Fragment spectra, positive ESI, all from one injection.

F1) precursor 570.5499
(95.086, 27) <C7H11+>,(97.102, 8) <C7H13+>,(107.086, 4) <C8H11+>,(109.102, 15) <C8H13+>,(111.117, 6) <C8H15+>,(121.102, 12) <C9H13+>,(123.117, 10) <C9H15+>,(135.118, 11) <C10H15+>,(137.133, 5) <C10H17+>,(149.133, 6) <C11H17+>,(225.222, 18) <C15H29O+>,(254.287, 8) <C17H36N+>,(272.298, 16),(570.550, 100) <C35H72NO4+ precursor>
Annotation: Best ion formula, uncertain: C35H72NO4+. A better scan would help confirm this. Eluted at 998 s.

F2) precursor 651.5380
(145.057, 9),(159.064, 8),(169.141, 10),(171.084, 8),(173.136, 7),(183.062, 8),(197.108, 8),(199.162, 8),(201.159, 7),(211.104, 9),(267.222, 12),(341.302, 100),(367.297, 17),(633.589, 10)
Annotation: Best ion formula, uncertain: C43H71O4+. A better scan would help confirm this. Eluted at 1013 s.

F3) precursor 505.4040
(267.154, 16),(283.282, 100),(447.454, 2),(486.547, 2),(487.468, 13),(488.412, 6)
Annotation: Best ion formula, uncertain: C30H53N2O4+. A better scan would help confirm this. Eluted at 993 s.

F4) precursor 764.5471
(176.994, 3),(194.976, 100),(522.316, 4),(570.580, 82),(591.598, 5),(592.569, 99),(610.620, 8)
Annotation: Best ion formula, uncertain: C40H79NO10P+. A better scan would help confirm this. Eluted at 975 s.

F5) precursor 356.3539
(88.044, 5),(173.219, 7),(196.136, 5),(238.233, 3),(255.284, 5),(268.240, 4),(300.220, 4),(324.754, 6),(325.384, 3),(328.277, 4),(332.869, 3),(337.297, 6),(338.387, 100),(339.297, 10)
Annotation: Best ion formula, uncertain: C22H46NO2+. Some main peaks are unassigned, so the spectrum may be mixed. Eluted at 978 s.

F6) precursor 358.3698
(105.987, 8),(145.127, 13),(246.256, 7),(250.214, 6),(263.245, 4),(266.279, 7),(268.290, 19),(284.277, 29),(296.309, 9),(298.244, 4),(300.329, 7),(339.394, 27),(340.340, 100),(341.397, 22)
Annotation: Best ion formula, uncertain: C22H48NO2+. Some main peaks are unassigned, so the spectrum may be mixed. Eluted at 988 s.

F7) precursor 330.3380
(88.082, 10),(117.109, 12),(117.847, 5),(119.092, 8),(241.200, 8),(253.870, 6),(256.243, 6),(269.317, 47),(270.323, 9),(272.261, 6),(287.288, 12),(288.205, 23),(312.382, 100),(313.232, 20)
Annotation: Best ion formula, uncertain: C20H44NO2+. Some main peaks are unassigned, so the spectrum may be mixed. Eluted at 982 s.

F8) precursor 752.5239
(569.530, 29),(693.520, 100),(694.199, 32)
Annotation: Composition C40H76NNaO8P+; not identified further. A better scan would help confirm this. Eluted at 1007 s.

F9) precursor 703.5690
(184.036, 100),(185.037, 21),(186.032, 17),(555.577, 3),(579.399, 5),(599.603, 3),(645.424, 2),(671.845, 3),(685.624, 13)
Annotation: Best ion formula, uncertain: C47H75O4+. A better scan would help confirm this. Some main peaks are unassigned, so the spectrum may be mixed. Eluted at 993 s.

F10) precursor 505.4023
(121.043, 2),(161.100, 5),(179.112, 11),(205.126, 7),(252.889, 2),(267.164, 32) <C18H21NO+•>,(283.265, 100) <C18H35O2+>,(320.901, 2),(323.991, 3),(415.081, 2),(422.492, 2)
Annotation: Best ion formula, uncertain: C30H53N2O4+. A better scan would help confirm this. Eluted at 983 s.

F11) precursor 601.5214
(93.070, 39) <C7H9+>,(95.086, 64) <C7H11+>,(97.102, 19) <C7H13+>,(107.086, 33) <C8H11+>,(109.102, 37) <C8H13+>,(121.102, 31) <C9H13+>,(123.118, 20) <C9H15+>,(135.118, 20) <C10H15+>,(205.196, 18) <C15H25+>,(239.239, 14) <C16H31O+>,(271.243, 10) <C20H31+>,(313.276, 92) <C19H37O3+>,(367.287, 12) <C22H39O4+>,(601.521, 100) <C39H69O4+ precursor>
Annotation: Best ion formula, uncertain: C39H69O4+. Eluted at 995 s.

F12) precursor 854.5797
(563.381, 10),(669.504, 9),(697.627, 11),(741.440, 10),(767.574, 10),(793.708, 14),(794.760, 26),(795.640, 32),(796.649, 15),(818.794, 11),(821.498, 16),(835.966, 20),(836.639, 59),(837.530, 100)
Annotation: Best ion formula, uncertain: C43H85NO13P+. A better scan would help confirm this. Eluted at 1013 s.

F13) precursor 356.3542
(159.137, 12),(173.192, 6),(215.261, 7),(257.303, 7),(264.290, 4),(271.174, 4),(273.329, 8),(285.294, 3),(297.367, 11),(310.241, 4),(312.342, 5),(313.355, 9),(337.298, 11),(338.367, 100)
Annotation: Best ion formula, uncertain: C22H46NO2+. Some main peaks are unassigned, so the spectrum may be mixed. Eluted at 987 s.

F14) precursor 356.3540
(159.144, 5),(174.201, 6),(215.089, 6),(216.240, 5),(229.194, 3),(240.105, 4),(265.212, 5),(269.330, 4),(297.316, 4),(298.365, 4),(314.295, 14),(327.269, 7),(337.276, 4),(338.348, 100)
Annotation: Composition C22H46NO2+; not identified further. Eluted at 997 s.

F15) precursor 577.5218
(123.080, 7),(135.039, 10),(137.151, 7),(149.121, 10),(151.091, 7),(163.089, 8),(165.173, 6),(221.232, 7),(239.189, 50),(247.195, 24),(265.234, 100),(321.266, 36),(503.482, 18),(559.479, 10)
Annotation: Best ion formula, uncertain: C37H69O4+. A better scan would help confirm this. Some main peaks are unassigned, so the spectrum may be mixed. Eluted at 1002 s.

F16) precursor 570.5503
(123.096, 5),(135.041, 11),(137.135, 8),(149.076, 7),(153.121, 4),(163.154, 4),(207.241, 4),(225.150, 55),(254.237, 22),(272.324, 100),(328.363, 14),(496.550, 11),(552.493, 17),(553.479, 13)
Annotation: Best ion formula, uncertain: C35H72NO4+. A better scan would help confirm this. Some main peaks are unassigned, so the spectrum may be mixed. Eluted at 989 s.

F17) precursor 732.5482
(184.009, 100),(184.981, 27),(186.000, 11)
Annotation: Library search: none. Formula candidates: C40H80NO6P2+ 0.30. Eluted at 1006 s.

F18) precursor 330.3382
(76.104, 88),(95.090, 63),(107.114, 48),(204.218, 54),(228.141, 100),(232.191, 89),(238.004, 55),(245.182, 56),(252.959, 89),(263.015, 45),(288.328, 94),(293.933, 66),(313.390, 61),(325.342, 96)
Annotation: Composition C20H44NO2+; not identified further. Some main peaks are unassigned, so the spectrum may be mixed. Eluted at 1002 s.

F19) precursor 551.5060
(95.086, 40) <C7H11+>,(97.102, 15) <C7H13+>,(109.102, 26) <C8H13+>,(111.118, 4) <C8H15+>,(123.118, 16) <C9H15+>,(125.133, 3) <C9H17+>,(137.133, 10) <C10H17+>,(151.150, 2),(165.166, 3),(221.228, 5) <C16H29+>,(239.239, 25) <C16H31O+>,(439.211, 2),(495.273, 5),(551.508, 100) <C35H67O4+ precursor>
Annotation: Composition C35H67O4+; not identified further. Likely class: Glycerolipids. Eluted at 997 s.

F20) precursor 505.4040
(161.100, 3),(179.111, 14),(205.127, 11),(267.164, 19) <C18H21NO+•>,(283.265, 100) <C18H35O2+>,(283.291, 3),(505.400, 12) <C30H53N2O4+ precursor>
Annotation: Best ion formula, uncertain: C30H53N2O4+. A better scan would help confirm this. Eluted at 993 s.

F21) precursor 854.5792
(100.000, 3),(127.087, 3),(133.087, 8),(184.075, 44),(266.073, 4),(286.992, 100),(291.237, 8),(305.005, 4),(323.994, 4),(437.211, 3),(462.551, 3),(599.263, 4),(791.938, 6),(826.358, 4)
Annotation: Best ion formula, uncertain: C43H85NO13P+. A better scan would help confirm this. Eluted at 1005 s.

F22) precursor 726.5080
(146.983, 100) <C2H5NaO4P+>,(184.074, 2),(211.207, 2),(237.223, 2),(413.208, 4),(439.224, 2),(521.460, 47) <C33H61O4+>,(543.442, 63),(667.435, 25) <C35H65NaO8P+ loss of C3H9N>,(726.508, 10) <C38H74NNaO8P+ precursor>
Annotation: Likely formula C38H74NO8P ([M+Na]+, ion C38H74NNaO8P+). Likely class: Glycerophospholipids. Eluted at 985 s.

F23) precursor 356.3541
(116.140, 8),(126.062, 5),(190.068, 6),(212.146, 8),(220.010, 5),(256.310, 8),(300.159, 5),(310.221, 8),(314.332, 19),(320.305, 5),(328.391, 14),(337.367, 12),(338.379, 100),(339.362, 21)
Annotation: Best ion formula, uncertain: C22H46NO2+. Some main peaks are unassigned, so the spectrum may be mixed. Eluted at 1006 s.

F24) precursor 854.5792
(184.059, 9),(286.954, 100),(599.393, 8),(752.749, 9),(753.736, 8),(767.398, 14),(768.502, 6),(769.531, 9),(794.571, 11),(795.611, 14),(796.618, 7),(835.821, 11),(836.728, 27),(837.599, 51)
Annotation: Best ion formula, uncertain: C43H85NO13P+. Some main peaks are unassigned, so the spectrum may be mixed. Eluted at 1005 s.

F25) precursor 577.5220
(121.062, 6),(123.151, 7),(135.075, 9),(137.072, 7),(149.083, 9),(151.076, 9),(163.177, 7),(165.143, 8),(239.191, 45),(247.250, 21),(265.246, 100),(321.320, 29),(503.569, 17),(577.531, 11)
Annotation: Best ion formula, uncertain: C37H69O4+. A better scan would help confirm this. Some main peaks are unassigned, so the spectrum may be mixed. Eluted at 1011 s.

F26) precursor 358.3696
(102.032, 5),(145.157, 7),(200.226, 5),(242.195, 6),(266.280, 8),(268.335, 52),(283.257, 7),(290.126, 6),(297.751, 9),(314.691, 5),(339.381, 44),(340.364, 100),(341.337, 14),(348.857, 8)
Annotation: Best ion formula, uncertain: C22H48NO2+. Eluted at 997 s.

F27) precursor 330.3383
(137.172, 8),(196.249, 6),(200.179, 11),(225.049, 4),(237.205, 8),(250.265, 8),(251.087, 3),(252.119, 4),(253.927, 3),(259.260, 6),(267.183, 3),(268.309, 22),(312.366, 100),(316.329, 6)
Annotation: Composition C20H44NO2+; not identified further. Some main peaks are unassigned, so the spectrum may be mixed. Eluted at 974 s.

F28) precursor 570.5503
(95.086, 28) <C7H11+>,(97.102, 8) <C7H13+>,(109.102, 18) <C8H13+>,(111.118, 6) <C8H15+>,(121.102, 10) <C9H13+>,(123.118, 8) <C9H15+>,(135.118, 13) <C10H15+>,(137.133, 4) <C10H17+>,(149.134, 5) <C11H17+>,(207.212, 3) <C15H27+>,(225.223, 17) <C15H29O+>,(254.288, 6),(272.298, 18),(570.551, 100) <C35H72NO4+ precursor>
Annotation: Best ion formula, uncertain: C35H72NO4+. A better scan would help confirm this. Eluted at 989 s.

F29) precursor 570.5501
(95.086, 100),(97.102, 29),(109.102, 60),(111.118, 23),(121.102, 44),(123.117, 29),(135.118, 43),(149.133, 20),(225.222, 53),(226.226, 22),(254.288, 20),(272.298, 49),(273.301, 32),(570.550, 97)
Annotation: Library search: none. Formula candidates: C35H72NO4+ 0.24. Fragments with one fitting formula: 149.133 C11H17+, 135.118 C10H15+, 123.117 C9H15+, 121.102 C9H13+, 111.118 C8H15+, 109.102 C8H13+, 97.102 C7H13+, 95.086 C7H11+. Eluted at 980 s.

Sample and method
Source: Homo sapiens
MS platform: LTQ Orbitrap Velos
Preparation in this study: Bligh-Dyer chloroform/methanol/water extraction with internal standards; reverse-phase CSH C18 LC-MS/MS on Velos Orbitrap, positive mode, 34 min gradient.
This injection: time: 48 h; strain: HEK293T; material: cells; treatment: viral protein NSP9 plasmid
Title: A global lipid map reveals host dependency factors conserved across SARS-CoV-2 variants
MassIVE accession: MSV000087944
